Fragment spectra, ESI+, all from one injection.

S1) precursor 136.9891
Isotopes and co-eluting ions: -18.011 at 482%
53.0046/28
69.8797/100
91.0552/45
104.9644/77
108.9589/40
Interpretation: Likely inorganic or metal-containing ion. Retention 18.9 min. CE 30.

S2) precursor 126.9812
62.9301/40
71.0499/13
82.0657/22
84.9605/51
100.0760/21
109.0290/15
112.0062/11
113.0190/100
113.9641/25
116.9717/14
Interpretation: Not annotated. Retention 18.9 min. CE 30.

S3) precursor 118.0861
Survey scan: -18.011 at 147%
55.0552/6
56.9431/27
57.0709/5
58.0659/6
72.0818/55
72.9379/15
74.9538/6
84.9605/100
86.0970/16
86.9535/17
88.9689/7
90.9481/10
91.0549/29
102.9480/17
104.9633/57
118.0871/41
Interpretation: Composition C5H12NO2+; not identified further. Some main peaks are unassigned, so the spectrum may be mixed. Retention 18.9 min. CE 30.

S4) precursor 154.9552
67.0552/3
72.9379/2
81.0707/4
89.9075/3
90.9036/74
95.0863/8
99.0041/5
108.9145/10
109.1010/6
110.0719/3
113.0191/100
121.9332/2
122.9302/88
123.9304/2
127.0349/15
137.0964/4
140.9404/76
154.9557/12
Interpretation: Precursor loses CH4O to 122.9302. Retention 18.9 min. CE 30.

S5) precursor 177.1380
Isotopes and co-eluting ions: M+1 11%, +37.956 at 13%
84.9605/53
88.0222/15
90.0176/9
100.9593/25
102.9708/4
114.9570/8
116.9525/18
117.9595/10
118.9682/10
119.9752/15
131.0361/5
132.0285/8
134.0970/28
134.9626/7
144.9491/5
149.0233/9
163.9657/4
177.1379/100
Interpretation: Tentative composition C11H17N2+. The call may need more than this one scan. Retention 18.9 min. CE 30.

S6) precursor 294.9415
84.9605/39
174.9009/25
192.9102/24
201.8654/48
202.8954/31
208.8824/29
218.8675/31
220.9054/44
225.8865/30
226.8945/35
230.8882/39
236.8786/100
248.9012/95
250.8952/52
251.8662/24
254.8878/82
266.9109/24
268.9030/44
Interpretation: Likely inorganic or metal-containing ion. Retention 18.9 min. CE 30.

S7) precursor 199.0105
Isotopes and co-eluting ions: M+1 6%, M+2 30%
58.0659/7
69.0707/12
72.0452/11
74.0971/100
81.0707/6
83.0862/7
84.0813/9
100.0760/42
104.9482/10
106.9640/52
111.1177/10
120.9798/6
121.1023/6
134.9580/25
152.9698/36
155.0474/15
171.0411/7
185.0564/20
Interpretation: Likely nickel adduct ion: NiC4H13O5+. Retention 18.9 min. CE 30.

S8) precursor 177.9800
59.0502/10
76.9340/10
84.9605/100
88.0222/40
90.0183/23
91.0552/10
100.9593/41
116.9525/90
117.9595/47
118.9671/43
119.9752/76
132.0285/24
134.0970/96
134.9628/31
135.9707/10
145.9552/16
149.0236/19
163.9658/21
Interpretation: Likely inorganic or metal-containing ion. Retention 18.9 min. CE 30.

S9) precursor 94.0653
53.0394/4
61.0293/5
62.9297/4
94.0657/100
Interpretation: Tentative composition C6H8N+. This scan alone may not settle the call. Retention 19.0 min. CE 30.

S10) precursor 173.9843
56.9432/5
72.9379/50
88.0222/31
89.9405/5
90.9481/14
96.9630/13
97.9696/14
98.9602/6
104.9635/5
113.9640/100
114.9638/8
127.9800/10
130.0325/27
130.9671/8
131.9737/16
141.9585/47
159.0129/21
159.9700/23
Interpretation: Likely inorganic or metal-containing ion. Retention 19.0 min. CE 30.

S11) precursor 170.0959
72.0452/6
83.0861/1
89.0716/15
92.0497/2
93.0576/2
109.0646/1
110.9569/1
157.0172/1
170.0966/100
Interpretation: Composition C12H12N+; not identified further. Retention 19.0 min. CE 30.

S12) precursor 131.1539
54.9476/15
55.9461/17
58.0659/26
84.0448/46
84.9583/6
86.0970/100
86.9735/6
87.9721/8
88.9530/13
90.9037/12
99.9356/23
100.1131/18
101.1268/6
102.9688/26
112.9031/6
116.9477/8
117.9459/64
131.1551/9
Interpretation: C7H19N2+; most likely C7H18N2 as [M+H]+. No structure assigned. Some main peaks are unassigned, so the spectrum may be mixed. Retention 19.0 min. CE 30.

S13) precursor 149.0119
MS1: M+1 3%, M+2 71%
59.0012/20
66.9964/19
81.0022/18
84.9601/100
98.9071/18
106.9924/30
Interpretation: Likely inorganic or metal-containing ion. This scan alone may not settle the call. Retention 19.0 min. CE 30.

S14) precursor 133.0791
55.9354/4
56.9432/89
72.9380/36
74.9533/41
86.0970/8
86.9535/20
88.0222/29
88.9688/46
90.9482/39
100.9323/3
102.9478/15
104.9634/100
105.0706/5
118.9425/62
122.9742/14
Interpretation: Likely inorganic or metal-containing ion. The spectrum may be mixed. Retention 19.0 min. CE 30.

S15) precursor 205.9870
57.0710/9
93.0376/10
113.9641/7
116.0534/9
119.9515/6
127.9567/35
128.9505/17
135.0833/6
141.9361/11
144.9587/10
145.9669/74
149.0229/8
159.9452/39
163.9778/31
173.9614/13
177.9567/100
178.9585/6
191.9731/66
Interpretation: Likely inorganic or metal-containing ion. Retention 19.0 min. CE 30.

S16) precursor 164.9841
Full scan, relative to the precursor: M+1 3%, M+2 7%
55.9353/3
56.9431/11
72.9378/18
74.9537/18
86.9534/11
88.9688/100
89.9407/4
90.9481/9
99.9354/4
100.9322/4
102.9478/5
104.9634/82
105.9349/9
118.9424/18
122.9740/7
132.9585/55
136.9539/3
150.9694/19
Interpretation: Likely inorganic or metal-containing ion. Retention 19.1 min. CE 30.

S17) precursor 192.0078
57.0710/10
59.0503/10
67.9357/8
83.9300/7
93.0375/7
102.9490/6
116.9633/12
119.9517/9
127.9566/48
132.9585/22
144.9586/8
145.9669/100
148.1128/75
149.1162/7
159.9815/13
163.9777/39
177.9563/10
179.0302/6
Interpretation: Likely inorganic or metal-containing ion. Retention 19.1 min. CE 30.

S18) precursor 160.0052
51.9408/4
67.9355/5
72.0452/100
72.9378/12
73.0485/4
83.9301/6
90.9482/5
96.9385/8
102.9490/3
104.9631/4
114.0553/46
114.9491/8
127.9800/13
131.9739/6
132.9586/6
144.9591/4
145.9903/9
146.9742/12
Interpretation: Likely inorganic or metal-containing ion. Retention 19.1 min. CE 30.

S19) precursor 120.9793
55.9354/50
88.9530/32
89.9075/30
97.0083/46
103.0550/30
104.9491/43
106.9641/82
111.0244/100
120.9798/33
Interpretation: Likely inorganic or metal-containing ion. Retention 19.1 min. CE 30.

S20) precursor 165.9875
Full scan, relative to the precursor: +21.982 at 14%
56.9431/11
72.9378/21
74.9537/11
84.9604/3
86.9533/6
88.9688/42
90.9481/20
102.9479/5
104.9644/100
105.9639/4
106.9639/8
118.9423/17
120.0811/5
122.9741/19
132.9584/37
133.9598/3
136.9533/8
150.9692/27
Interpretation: Likely inorganic or metal-containing ion. Retention 19.1 min. CE 30.

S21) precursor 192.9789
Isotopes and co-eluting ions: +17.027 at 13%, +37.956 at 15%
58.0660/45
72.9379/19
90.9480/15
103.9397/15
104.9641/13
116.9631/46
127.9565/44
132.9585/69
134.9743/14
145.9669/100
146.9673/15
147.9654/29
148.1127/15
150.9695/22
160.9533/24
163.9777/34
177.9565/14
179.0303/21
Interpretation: Likely inorganic or metal-containing ion. Retention 19.1 min. CE 30.

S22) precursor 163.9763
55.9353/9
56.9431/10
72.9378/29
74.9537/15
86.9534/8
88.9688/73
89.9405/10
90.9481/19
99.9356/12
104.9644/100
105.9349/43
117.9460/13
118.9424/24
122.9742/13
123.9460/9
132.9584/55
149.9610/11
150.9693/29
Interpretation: Likely inorganic or metal-containing ion. Retention 19.1 min. CE 30.

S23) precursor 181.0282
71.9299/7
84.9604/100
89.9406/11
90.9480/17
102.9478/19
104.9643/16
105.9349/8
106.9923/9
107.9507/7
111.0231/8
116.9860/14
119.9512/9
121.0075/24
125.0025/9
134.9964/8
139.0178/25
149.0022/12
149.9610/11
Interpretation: Likely inorganic or metal-containing ion. Retention 19.1 min. CE 30.

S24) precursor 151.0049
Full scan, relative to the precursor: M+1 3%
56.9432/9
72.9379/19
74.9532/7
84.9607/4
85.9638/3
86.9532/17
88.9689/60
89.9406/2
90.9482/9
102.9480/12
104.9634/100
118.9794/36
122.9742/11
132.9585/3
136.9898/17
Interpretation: Likely inorganic or metal-containing ion. Retention 19.1 min. CE 30.

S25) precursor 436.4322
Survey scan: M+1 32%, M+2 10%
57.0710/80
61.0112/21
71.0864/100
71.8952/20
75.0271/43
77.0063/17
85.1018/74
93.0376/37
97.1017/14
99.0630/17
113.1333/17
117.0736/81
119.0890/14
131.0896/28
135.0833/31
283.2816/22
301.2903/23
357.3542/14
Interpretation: Low-mass fragments fit 113.1333 C8H17+, 97.1017 C7H13+, 85.1018 C6H13+. Retention 19.1 min. CE 30.

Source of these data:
Sample origin: Homo sapiens
Instrument: Agilent 6545 QTOF
This injection: strain: MDA-MB-231; material: breast cancer cells; extract: 80% methanol; genotype: control (empty vector); chromatography: Reversed phase; Agilent InfityLab Poroshell 120 SB-C18 (100 x 2.1mm, 2.7um)
Data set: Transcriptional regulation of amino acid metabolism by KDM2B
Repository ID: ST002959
